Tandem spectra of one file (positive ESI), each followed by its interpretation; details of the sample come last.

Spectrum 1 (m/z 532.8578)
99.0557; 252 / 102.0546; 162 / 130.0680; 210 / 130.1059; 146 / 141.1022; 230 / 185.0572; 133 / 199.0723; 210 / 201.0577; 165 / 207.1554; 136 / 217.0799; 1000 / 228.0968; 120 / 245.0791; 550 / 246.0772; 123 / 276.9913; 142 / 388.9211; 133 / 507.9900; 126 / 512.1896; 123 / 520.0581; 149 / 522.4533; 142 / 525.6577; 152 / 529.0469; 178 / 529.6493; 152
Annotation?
Fragments with one fitting formula: 141.1022 C7H13N2O+, 102.0546 C4H8NO2+. No confident formula. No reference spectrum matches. Elutes at 136 s.

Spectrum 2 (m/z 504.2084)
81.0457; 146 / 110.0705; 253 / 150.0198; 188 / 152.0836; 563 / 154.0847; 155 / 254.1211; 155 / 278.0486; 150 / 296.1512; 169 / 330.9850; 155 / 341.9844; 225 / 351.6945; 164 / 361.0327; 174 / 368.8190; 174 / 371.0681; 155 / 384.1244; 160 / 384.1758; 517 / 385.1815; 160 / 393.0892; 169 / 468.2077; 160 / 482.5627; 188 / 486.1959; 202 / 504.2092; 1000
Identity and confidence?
Mass differences fit H2O to 486.1959. Fragments with one fitting formula: 110.0705 C5H8N3+. Commonly read as 110.0705 (histidine immonium), though other structures fit. No confident formula. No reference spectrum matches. Elutes at 145 s.

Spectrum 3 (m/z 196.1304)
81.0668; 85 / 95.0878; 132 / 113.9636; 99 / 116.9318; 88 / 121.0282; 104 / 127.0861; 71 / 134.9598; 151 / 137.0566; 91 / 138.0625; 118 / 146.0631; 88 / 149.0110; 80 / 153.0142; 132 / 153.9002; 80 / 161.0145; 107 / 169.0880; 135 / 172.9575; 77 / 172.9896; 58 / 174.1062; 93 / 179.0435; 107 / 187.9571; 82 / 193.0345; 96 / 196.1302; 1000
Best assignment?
Mass differences fit C3H9N to 137.0566. Composition C9H19NNaO2+; not identified further. This ion alone may not settle the call. Elutes at 174 s.

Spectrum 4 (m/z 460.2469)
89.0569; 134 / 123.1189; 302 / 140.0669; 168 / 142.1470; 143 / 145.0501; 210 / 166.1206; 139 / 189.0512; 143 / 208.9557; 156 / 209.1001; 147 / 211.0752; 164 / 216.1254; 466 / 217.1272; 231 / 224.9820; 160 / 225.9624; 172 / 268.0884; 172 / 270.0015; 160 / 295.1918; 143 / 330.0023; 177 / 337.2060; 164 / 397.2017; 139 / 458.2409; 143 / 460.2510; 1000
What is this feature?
Fragments with one fitting formula: 145.0501 C7H5N4+. No confident formula. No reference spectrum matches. Elutes at 182 s.

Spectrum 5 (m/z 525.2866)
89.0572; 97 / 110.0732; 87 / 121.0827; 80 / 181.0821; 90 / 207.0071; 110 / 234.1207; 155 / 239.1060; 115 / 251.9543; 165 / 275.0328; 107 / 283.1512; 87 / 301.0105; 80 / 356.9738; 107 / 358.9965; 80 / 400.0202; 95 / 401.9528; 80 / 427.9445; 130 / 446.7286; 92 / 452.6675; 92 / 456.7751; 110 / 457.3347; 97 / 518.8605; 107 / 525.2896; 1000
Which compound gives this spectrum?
Tentative composition C22H46NaO12+. This ion alone may not settle the call. Elutes at 193 s.

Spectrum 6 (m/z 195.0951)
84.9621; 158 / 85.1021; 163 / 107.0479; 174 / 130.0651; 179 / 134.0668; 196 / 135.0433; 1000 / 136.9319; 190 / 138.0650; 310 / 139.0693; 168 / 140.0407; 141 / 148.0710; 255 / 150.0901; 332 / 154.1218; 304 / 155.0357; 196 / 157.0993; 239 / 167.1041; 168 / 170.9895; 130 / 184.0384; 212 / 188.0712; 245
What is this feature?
No confident formula. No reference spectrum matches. Elutes at 201 s.

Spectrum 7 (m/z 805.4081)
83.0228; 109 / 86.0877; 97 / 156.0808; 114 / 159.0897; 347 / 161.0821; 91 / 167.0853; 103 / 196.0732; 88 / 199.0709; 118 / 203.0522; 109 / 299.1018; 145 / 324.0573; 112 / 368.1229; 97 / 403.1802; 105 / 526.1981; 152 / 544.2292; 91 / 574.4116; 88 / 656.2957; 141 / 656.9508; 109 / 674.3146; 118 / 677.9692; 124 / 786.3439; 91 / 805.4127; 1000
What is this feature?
Fragments with one fitting formula: 161.0821 C8H9N4+, 156.0808 C11H10N+. No confident formula. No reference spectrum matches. Elutes at 233 s.

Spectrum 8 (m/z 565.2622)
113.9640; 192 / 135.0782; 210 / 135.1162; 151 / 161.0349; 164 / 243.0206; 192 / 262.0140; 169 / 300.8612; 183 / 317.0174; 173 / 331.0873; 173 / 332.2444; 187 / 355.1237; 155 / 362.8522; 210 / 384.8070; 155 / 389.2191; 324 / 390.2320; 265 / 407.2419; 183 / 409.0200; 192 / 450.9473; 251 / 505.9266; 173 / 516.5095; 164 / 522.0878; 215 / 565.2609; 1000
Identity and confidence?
Tentative composition C27H42NaO11+. This ion alone may not settle the call. Much of the strong signal is not assigned to this ion. Elutes at 248 s.

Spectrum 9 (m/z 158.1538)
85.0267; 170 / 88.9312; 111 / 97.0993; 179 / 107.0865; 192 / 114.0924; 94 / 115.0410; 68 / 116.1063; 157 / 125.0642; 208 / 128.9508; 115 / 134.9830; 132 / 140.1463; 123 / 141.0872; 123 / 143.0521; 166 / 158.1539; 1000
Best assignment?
Mass differences fit C3H6 to 116.1063. Ion C9H20NO+, likely [M+H]+ of C9H19NO; structure open. Elutes at 263 s.

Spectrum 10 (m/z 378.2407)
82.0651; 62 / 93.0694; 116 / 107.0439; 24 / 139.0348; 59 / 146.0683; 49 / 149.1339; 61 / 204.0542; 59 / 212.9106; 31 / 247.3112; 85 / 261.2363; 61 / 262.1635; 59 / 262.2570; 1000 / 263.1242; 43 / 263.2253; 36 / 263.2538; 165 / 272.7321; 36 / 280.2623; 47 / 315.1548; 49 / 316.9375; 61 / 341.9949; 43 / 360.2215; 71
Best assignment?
Fragment formulas: 280.2623 C18H34NO+, 93.0694 C7H9+, 82.0651 C5H8N+. Tentative composition C18H37NO5P+. Much of the strong signal is not assigned to this ion. Elutes at 386 s.

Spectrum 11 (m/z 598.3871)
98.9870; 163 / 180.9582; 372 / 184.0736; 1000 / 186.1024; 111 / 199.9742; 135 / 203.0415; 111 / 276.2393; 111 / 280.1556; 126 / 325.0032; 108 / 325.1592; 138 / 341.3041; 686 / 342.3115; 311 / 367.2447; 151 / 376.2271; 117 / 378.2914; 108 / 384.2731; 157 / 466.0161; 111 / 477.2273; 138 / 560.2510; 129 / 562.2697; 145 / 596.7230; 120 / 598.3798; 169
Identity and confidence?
Tentative composition C32H57NO7P+. Elutes at 510 s.

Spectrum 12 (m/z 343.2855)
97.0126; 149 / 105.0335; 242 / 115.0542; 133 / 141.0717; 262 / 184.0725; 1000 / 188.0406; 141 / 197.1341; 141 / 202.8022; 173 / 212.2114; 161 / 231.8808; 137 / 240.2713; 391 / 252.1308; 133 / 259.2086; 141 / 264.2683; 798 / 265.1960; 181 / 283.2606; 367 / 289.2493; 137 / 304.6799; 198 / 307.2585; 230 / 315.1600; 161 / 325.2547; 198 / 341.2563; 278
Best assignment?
Fragments with one fitting formula: 115.0542 C9H7+. No confident formula. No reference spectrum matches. Elutes at 541 s.

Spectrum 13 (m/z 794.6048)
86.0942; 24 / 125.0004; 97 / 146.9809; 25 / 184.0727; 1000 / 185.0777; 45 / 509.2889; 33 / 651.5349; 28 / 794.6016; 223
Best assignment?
A weak lead: PC O-38:5, C46H84NO7P, [M+H]+. A better scan would help confirm this. Elutes at 574 s.

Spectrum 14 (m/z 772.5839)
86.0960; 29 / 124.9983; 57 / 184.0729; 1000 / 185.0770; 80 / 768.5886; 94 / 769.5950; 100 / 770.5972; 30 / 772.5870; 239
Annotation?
Composition C43H83NO8P+; not identified further. Class: Glycerophospholipids. A better scan would help confirm this. Elutes at 615 s.

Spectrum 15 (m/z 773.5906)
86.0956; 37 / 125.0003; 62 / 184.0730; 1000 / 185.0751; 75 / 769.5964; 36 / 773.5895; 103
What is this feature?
Tentative composition C43H83NO8P+. What was isolated is the M+1 isotope of that ion. Elutes at 617 s.

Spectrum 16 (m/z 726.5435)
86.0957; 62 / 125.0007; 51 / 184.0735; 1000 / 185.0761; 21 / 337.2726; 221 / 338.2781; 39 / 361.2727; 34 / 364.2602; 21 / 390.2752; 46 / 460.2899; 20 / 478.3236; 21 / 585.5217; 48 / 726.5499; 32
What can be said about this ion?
Fragment formulas: 585.5217 C39H69O3+, 390.2752 C20H41NO4P+, 337.2726 C21H37O3+, 86.0957 C5H12N+. Tentative composition C41H77NO7P+. Class: Glycerophospholipids. Elutes at 653 s.

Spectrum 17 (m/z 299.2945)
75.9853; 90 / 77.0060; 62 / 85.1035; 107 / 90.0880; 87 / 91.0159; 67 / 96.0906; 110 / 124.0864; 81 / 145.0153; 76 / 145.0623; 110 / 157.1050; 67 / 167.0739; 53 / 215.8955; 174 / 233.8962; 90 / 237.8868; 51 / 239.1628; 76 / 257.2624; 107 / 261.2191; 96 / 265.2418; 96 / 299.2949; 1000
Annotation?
Tentative composition C19H39O2+. A better scan would help confirm this. Elutes at 765 s.

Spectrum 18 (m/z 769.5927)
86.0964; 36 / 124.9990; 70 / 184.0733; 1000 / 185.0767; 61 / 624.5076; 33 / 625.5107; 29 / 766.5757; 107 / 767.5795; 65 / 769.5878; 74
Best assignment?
Likely the lipid PC O-36:4 (C44H82NO7P, [M+H]+). What was isolated is the M+1 isotope of that ion. Elutes at 774 s.

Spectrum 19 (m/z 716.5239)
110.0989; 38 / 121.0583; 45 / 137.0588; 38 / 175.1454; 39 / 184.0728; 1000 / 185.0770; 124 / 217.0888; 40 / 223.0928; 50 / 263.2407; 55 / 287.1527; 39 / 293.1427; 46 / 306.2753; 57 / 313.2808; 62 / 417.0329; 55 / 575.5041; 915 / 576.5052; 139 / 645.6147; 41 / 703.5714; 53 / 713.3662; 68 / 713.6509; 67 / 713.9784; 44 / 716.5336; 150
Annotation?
Mass differences fit C2H8NO4P to 575.5041. Composition C39H75NO8P+; not identified further. Class: Glycerophospholipids. A better scan would help confirm this. Elutes at 870 s.

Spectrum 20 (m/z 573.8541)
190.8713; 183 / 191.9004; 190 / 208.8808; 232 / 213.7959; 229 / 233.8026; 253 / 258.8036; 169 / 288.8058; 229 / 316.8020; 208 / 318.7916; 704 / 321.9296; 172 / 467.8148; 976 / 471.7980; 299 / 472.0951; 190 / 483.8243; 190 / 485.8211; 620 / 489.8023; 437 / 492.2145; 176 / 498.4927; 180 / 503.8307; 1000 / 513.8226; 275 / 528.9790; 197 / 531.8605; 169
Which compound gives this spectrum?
Reads as inorganic or metal-containing ion. Elutes at 900 s.

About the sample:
Source: Homo sapiens
MS platform: maXis 4G
Preparation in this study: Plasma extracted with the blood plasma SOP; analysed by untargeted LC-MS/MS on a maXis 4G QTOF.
Clinical group: healthy
Material: blood plasma
Study: Nobel twin study blood plasma
Repository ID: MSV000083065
